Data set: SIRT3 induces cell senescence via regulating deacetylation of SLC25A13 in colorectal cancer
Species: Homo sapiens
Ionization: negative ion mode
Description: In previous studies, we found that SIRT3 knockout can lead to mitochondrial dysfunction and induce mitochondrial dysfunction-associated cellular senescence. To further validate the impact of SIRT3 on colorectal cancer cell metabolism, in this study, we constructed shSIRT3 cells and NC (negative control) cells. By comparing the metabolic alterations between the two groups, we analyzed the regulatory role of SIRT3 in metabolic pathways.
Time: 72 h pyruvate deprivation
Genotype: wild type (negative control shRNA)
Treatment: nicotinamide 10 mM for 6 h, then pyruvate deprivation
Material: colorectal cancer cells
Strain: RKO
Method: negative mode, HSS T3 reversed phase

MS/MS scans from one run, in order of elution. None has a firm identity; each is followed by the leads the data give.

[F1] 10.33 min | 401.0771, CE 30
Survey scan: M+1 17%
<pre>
- 192.0473 | 1000
- 74.0052 | 469
- 193.0507 | 84
- 171.0579 | 63 "C7H11N2OS-"
- 289.1004 | 54 "C15H17N2O2S-"
- 401.0786 | 26 "C17H18N2NaO6S- (precursor)"
- 333.0893 | 16
- 71.9895 | 12
- 260.0353 | 11
</pre>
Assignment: Likely Penicillin G, CC1(C)SC2C(NC(=O)Cc3ccccc3)C(=O)N2C1C(=O)O or a close isomer (C16H18N2O4S, [M-H+HCOONa]-). Class: Peptidomimetics. This ion alone may not settle the call. (p = 0.84)

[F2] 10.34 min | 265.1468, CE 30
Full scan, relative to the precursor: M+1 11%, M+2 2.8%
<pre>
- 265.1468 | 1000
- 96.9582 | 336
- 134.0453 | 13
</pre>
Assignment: Likely Dodecyl sulfate, CCCCCCCCCCCCOS(=O)(=O)O or a close isomer (C12H26O4S, [M-H]-).

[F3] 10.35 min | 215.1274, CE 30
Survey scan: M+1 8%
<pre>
- 215.1274 | 1000 "C11H19O4- (precursor)"
- 197.1167 | 370 "C11H17O3-"
- 153.1266 | 283 "C10H17O-"
- 198.1198 | 32
- 154.1301 | 22
- 59.0121 | 15
- 125.8710 | 14
- 171.1375 | 11
- 186.8962 | 10
- 157.8609 | 8
</pre>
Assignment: Best ion formula, uncertain: C11H19O4-. The call may need more than this one scan. (p = 0.55).
Ranked candidates for C11H20O4 [M-H]-: 21% Undecanedioic acid, O=C(O)CCCCCCCCCC(=O)O; 79% not listed

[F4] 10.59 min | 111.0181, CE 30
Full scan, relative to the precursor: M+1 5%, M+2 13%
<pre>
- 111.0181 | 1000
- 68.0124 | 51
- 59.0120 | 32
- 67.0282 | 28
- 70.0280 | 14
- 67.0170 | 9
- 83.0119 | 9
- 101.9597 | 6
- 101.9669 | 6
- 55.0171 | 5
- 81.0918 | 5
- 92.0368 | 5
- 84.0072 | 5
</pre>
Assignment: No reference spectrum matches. No confident formula. Precursor loses HNCO to 68.0124, CO2 to 67.0282.

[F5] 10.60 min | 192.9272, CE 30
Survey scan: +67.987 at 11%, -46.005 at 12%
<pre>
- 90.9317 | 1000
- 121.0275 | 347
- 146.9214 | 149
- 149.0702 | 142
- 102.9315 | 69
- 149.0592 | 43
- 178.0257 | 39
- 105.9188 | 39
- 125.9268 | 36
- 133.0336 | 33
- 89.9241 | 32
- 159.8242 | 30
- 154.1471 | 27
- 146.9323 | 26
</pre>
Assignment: Reads as inorganic or metal-containing ion. (p = 0.80)

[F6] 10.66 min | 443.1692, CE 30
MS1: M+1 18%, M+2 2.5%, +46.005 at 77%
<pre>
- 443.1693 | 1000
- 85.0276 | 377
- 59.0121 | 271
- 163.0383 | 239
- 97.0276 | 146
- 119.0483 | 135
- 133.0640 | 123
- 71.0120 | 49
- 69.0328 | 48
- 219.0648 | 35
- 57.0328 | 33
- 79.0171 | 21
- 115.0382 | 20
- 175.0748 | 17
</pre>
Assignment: Composition C24H27O8-; not identified further. This ion alone may not settle the call.

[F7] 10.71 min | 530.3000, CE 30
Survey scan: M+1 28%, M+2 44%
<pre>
- 255.2317 | 1000 "C16H31O2-"
- 480.3075 | 517
- 256.2350 | 128
- 481.3109 | 109
- 224.0679 | 98
- 462.2974 | 69
- 78.9572 | 49
- 305.2472 | 49
- 242.0789 | 22
- 168.0410 | 19
- 152.9941 | 19
- 303.2322 | 18
- 196.0361 | 17
- 463.3021 | 15
</pre>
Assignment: Probably LPC 16:0, C24H50NO7P, as [M+Cl]-. (p = 0.85)

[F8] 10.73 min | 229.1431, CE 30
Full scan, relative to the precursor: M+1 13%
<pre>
- 229.1431 | 1000 "C12H21O4- (precursor)"
- 211.1325 | 348 "C12H19O3-"
- 167.1425 | 189 "C11H19O-"
- 212.1359 | 32
- 96.9675 | 21
- 59.0120 | 21
- 168.1462 | 17
- 211.1532 | 9
- 99.9236 | 7
- 185.1539 | 6
</pre>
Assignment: Tentatively Dodecanedioic acid, O=C(O)CCCCCCCCCCC(=O)O or a related isomer (C12H22O4, [M-H]-). Class: Fatty Acyls. (p = 0.56).
Ranked candidates for C12H22O4 [M-H]-: 56% Dodecanedioic acid, O=C(O)CCCCCCCCCCC(=O)O; 44% not listed

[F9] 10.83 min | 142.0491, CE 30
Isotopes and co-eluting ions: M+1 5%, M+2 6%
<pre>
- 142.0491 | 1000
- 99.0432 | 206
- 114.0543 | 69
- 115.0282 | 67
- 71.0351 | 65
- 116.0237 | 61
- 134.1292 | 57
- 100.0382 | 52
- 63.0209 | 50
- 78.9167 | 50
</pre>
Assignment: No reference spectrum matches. No confident formula. Precursor loses CO to 114.0543, C2H2O to 100.0382, HNCO to 99.0432.

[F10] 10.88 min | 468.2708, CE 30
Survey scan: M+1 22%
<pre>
- 271.2268 | 1000 "C16H31O3-"
- 468.2708 | 348 "C21H43NO8P- (precursor)"
- 272.2302 | 119
- 196.0364 | 105 "C5H11NO5P-"
- 241.2161 | 47 "C15H29O2-"
- 78.9571 | 40
- 140.0099 | 33
- 214.0472 | 30
- 225.2210 | 24
- 152.9939 | 15
- 155.1424 | 14
- 99.0796 | 14
- 52.0316 | 14
</pre>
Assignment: Tentatively CCCCCCCCCCCCCCCC(=O)OCC(COP(=O)(O)OCCN)OO or a related isomer (C21H44NO8P, [M-H]-). Class: Glycerophospholipids. (p = 0.52)

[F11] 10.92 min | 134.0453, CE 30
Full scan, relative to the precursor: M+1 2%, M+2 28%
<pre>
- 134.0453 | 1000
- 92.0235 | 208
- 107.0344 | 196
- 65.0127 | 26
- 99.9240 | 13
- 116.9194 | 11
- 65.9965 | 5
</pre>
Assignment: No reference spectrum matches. No confident formula. Precursor loses HCN to 107.0344.

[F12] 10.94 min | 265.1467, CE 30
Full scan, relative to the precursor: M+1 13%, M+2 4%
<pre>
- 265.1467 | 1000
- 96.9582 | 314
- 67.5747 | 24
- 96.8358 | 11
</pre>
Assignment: Best ion formula, uncertain: C12H25O4S-. This scan alone may not settle the call.

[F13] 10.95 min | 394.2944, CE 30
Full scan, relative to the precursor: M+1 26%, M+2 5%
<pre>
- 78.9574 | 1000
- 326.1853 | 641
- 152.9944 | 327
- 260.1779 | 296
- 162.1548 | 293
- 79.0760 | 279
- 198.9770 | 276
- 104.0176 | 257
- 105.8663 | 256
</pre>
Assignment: Best ion formula, uncertain: C23H40NO4-. Much of the strong signal is not assigned to this ion.

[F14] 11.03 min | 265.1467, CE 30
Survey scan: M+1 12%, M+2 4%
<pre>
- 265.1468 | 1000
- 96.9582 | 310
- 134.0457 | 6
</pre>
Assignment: Likely Dodecyl sulfate, CCCCCCCCCCCCOS(=O)(=O)O or a close isomer (C12H26O4S, [M-H]-).

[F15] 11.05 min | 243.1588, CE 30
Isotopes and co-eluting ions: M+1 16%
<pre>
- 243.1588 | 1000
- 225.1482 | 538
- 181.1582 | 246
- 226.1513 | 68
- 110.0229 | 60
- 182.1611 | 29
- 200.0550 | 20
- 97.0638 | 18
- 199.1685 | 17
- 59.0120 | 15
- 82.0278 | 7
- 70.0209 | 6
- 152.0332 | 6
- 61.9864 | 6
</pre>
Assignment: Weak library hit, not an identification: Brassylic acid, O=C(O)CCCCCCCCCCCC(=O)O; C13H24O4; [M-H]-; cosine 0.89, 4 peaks. Tentative formulas, best first: C13H23O4- (score 0.96, explains 49%). The first would be C13H24O4 as [M-H]-. Assuming C13H23O4-: assigned ions: 225.1482 C13H21O3-, 181.1582 C12H21O-. Precursor loses H2O to 225.1482.

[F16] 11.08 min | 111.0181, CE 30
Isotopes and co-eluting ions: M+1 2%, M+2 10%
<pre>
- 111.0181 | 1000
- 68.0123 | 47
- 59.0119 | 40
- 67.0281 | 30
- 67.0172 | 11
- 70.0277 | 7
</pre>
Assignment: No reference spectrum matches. No confident formula. Precursor loses HNCO to 68.0123, CO2 to 67.0281.

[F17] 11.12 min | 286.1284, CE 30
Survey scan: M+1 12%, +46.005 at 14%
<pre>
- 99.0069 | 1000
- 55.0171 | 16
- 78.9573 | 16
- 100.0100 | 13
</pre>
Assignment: Best ion formula, uncertain: C13H20NO6-. Much of the strong signal is not assigned to this ion.

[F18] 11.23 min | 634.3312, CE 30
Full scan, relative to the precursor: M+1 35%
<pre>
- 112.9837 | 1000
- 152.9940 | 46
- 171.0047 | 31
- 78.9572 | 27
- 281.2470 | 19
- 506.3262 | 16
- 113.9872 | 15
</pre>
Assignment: Best ion formula, uncertain: C28H54NNaO11P-. This ion alone may not settle the call. Much of the strong signal is not assigned to this ion.

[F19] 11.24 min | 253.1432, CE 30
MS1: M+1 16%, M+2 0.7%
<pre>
- 209.1532 | 1000 "C13H21O2-"
- 210.1565 | 119
- 253.1433 | 69 "C14H21O4- (precursor)"
</pre>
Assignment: Likely C=C1C(=O)OC(CCCCCCCC)C1C(=O)O (C14H22O4, [M-H]-). (p = 0.81).
Ranked candidates for C14H22O4 [M-H]-: 81% C=C1C(=O)OC(CCCCCCCC)C1C(=O)O; 19% not listed

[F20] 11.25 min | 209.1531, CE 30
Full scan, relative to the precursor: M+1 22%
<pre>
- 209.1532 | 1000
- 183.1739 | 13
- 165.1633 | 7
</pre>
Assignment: Composition C13H21O2-; not identified further. Possibly formed in the source.

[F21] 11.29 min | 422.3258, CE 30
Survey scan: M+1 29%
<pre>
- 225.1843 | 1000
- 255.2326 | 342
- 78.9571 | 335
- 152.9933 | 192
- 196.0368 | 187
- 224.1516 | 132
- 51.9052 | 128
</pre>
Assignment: Composition C25H44NO4-; not identified further. This scan alone may not settle the call.

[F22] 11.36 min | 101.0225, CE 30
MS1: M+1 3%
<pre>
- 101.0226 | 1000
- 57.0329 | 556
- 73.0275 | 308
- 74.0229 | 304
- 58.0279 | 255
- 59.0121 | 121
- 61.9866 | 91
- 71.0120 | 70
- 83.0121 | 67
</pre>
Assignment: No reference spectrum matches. No confident formula. Precursor loses CO to 73.0275, CH2O to 71.0120, C2H2O to 59.0121, CO2 to 57.0329.

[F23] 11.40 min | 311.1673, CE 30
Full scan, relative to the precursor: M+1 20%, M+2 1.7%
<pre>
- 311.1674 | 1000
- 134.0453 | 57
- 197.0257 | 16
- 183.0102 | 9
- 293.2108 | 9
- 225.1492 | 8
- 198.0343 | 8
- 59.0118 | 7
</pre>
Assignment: Composition C17H27O3S-; not identified further.

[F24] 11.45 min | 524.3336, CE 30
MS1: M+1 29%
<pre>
- 464.3129 | 1000 "C23H47NO6P-"
- 152.9940 | 252 "C3H6O5P-"
- 224.0678 | 234 "C7H15NO5P-"
- 78.9572 | 231
- 465.3164 | 189
- 239.2368 | 119 "C16H31O-"
- 168.0412 | 105 "C4H11NO4P-"
- 437.2651 | 81 "C21H42O7P-"
- 327.2310 | 66 "C22H31O2-"
- 239.2003 | 56 "C15H27O2-"
- 375.2293 | 35
- 283.2404 | 21
- 299.2587 | 18
- 328.2361 | 15
</pre>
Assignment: Ion C25H51NO8P-, likely [M+HCOO]- of C24H50NO6P; structure open. Class: Glycerophospholipids. (p = 0.95)

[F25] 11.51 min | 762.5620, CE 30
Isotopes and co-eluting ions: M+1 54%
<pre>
- 253.2160 | 1000 "C16H29O2-"
- 702.5338 | 344
- 255.2317 | 282 "C16H31O2-"
- 227.2002 | 184 "C14H27O2-"
- 267.2317 | 165 "C17H31O2-"
- 241.2160 | 162 "C15H29O2-"
- 703.5373 | 102
- 254.2194 | 98
- 78.9572 | 63
- 168.0414 | 52 "C4H11NO4P-"
- 239.2003 | 49 "C15H27O2-"
- 466.3318 | 46
- 61.9865 | 31
- 256.2354 | 26
</pre>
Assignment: A weak lead: PC O-32:1, C40H80NO7P, [M+HCOO]-. (p = 0.65)

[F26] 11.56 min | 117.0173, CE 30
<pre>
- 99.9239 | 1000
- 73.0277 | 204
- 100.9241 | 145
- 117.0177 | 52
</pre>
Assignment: Reads as inorganic or metal-containing ion. (p = 0.80) The spectrum may be mixed.

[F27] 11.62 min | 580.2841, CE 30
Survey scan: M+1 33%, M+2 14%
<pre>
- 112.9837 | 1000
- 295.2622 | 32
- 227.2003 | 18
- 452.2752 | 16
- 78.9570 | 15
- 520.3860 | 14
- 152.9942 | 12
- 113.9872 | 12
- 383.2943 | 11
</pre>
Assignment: Composition C24H48NNaO11P-; not identified further. This ion alone may not settle the call. Much of the strong signal is not assigned to this ion.

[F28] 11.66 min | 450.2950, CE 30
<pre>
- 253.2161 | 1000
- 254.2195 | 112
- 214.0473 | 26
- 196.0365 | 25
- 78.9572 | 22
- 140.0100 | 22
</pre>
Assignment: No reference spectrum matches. Tentative formulas, best first: C24H40N3O5- (score 0.29, explains 59%). The spectrum may be mixed.

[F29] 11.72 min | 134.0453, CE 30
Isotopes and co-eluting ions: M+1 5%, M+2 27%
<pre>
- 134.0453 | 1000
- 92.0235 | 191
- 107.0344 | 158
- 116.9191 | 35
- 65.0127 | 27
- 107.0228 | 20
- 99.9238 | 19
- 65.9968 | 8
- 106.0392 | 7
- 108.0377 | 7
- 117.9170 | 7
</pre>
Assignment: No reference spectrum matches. No confident formula. Precursor loses HCN to 107.0344.
